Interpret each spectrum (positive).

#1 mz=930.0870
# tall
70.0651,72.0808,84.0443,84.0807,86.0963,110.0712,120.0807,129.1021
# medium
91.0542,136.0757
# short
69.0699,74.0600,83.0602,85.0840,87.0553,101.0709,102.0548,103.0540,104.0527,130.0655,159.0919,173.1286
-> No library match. No formula scored well. Fragments with one fitting formula: 173.1286 C8H17N2O2+, 159.0919 C10H11N2+, 136.0757 C8H10NO+, 130.0655 C9H8N+, 129.1021 C6H13N2O+, 120.0807 C8H10N+, 110.0712 C5H8N3+, 103.0540 C8H7+, 102.0548 C4H8NO2+, 101.0709 C4H9N2O+, 91.0542 C7H7+, 87.0553 C3H7N2O+, 86.0963 C5H12N+, 84.0807 C5H10N+, 84.0443 C4H6NO+, 83.0602 C4H7N2+, 74.0600 C3H8NO+, 72.0808 C4H10N+, 70.0651 C4H8N+, 69.0699 C5H9+. Observed at 356 s.

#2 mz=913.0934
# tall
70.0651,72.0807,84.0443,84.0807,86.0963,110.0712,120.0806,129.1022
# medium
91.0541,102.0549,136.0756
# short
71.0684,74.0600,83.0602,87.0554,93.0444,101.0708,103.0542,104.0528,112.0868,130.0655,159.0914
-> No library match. No formula scored well. Fragments with one fitting formula: 159.0914 C10H11N2+, 136.0756 C8H10NO+, 130.0655 C9H8N+, 129.1022 C6H13N2O+, 120.0806 C8H10N+, 112.0868 C5H10N3+, 110.0712 C5H8N3+, 103.0542 C8H7+, 102.0549 C4H8NO2+, 101.0708 C4H9N2O+, 93.0444 C5H5N2+, 91.0541 C7H7+, 87.0554 C3H7N2O+, 86.0963 C5H12N+, 84.0807 C5H10N+, 84.0443 C4H6NO+, 83.0602 C4H7N2+, 74.0600 C3H8NO+, 72.0807 C4H10N+, 70.0651 C4H8N+. Observed at 357 s.

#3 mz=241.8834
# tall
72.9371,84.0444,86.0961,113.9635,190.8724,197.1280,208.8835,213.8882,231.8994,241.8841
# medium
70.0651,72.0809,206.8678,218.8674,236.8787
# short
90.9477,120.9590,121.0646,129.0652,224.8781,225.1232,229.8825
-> Likely inorganic or metal-containing ion. Observed at 359 s.

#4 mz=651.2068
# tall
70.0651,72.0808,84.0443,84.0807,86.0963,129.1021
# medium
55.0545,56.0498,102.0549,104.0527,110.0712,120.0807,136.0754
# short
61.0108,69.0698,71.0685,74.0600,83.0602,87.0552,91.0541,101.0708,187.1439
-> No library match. No formula scored well. Fragments with one fitting formula: 136.0754 C8H10NO+, 129.1021 C6H13N2O+, 120.0807 C8H10N+, 110.0712 C5H8N3+, 102.0549 C4H8NO2+, 101.0708 C4H9N2O+, 91.0541 C7H7+, 87.0552 C3H7N2O+, 86.0963 C5H12N+, 84.0807 C5H10N+, 84.0443 C4H6NO+, 83.0602 C4H7N2+, 74.0600 C3H8NO+, 72.0808 C4H10N+, 70.0651 C4H8N+, 69.0698 C5H9+, 56.0498 C3H6N+, 55.0545 C4H7+. Observed at 363 s.

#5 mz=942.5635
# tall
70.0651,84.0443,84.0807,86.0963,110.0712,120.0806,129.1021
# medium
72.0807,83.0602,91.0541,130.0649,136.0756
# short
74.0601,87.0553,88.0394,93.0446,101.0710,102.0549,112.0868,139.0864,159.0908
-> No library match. No formula scored well. Fragments with one fitting formula: 139.0864 C7H11N2O+, 136.0756 C8H10NO+, 130.0649 C9H8N+, 129.1021 C6H13N2O+, 120.0806 C8H10N+, 112.0868 C5H10N3+, 110.0712 C5H8N3+, 102.0549 C4H8NO2+, 101.0710 C4H9N2O+, 93.0446 C5H5N2+, 91.0541 C7H7+, 88.0394 C3H6NO2+, 87.0553 C3H7N2O+, 86.0963 C5H12N+, 84.0807 C5H10N+, 84.0443 C4H6NO+, 83.0602 C4H7N2+, 74.0601 C3H8NO+, 72.0807 C4H10N+, 70.0651 C4H8N+. Observed at 367 s.

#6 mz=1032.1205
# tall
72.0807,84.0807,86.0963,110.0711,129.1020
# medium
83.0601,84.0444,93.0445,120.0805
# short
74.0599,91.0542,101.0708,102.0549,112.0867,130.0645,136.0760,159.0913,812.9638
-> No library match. No formula scored well. Fragments with one fitting formula: 159.0913 C10H11N2+, 136.0760 C8H10NO+, 129.1020 C6H13N2O+, 120.0805 C8H10N+, 110.0711 C5H8N3+, 102.0549 C4H8NO2+, 101.0708 C4H9N2O+, 93.0445 C5H5N2+, 91.0542 C7H7+, 86.0963 C5H12N+, 84.0807 C5H10N+, 84.0444 C4H6NO+, 83.0601 C4H7N2+, 72.0807 C4H10N+. Observed at 374 s.

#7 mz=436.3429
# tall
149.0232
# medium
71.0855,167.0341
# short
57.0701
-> C26H46NO4+; most likely C26H42O4 as [M+NH4]+. No structure assigned. Observed at 399 s.
Peak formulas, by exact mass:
  167.0341: C8H7O4+
  149.0232: C8H5O3+
  71.0855: C5H11+
  57.0701: C4H9+
Possible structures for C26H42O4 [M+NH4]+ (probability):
  Dinonyl phthalate, CCCCCCCCCOC(=O)c1ccccc1C(=O)OCCCCCCCCC (0.11)
  Octyl decyl phthalate, CCCCCCCCCCOC(=O)c1ccccc1C(=O)OCCCCCCCC (0.05)
  1-O-heptyl 2-O-undecyl benzene-1,2-dicarboxylate, CCCCCCCCCCCOC(=O)c1ccccc1C(=O)OCCCCCCC (0.04)
  bis(2-ethylheptyl) benzene-1,2-dicarboxylate, CCCCCC(CC)COC(=O)c1ccccc1C(=O)OCC(CC)CCCCC (0.03)
  other (0.77)

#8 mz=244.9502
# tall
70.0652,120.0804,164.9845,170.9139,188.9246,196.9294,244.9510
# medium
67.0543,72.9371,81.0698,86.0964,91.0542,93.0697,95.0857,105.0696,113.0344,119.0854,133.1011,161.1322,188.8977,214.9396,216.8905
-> Probably not a sample metabolite as such: iron adduct ion, FeC4H10O6Cl+. This scan alone may not settle the call. Observed at 403 s.

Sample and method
Species: Mus musculus
Instrument: Q Exactive
Run details: method: C8 reverse phase, positive mode, Q Exactive ddMS2; treatment: uninfected control; distance from anus: 15 cm; material: small intestine tissue; time: 12 days post infection; health: healthy; setting: ileum
Data set: Mice GIMap Small-Intestine Positive
MassIVE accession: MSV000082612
